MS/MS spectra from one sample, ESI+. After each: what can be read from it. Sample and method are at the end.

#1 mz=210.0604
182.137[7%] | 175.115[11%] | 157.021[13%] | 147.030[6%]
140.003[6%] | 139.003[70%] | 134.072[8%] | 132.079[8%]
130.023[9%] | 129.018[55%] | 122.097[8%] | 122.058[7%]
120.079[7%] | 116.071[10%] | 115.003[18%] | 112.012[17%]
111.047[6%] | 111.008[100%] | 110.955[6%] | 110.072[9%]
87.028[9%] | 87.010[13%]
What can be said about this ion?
[M+NH4]+ of C6H8O7, probably Citric acid, O=C(O)CC(O)(CC(=O)O)C(=O)O. Retention 26 s.
Possible structures for C6H8O7 [M+NH4]+ (probability): Citric acid, O=C(O)CC(O)(CC(=O)O)C(=O)O: 75%; none of these: 25%

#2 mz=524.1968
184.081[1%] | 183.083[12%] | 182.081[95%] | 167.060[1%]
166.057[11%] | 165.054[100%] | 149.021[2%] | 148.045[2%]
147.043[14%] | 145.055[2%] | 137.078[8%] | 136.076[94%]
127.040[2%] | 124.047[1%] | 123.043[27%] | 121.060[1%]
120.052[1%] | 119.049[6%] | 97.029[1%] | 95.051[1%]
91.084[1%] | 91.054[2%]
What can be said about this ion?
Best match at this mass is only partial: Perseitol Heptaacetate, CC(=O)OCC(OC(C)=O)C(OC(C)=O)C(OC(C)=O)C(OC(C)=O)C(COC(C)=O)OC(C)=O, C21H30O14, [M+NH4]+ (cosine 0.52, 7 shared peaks). No confident formula. Retention 34 s.

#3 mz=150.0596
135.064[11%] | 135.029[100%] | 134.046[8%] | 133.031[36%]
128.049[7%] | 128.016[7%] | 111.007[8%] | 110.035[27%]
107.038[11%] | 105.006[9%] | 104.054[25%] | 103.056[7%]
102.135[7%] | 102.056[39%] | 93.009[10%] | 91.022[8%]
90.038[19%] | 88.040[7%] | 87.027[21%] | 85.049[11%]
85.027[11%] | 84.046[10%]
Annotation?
Ion formula probably C5H12NO2S+. A better scan would help confirm this. Much of the strong signal is not assigned to this ion. Retention 24 s.

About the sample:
Organism or sample type: Solanum tuberosum
MS platform: maXis Impact
Sample metadata: treatment: Baked; material: potato tuber; flesh color: Red; strain: Mountain Rose; method: C18 reversed-phase, positive polarity, maXis Impact
Dataset: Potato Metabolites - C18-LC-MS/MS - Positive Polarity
Tags: Potato metabolites
Accession: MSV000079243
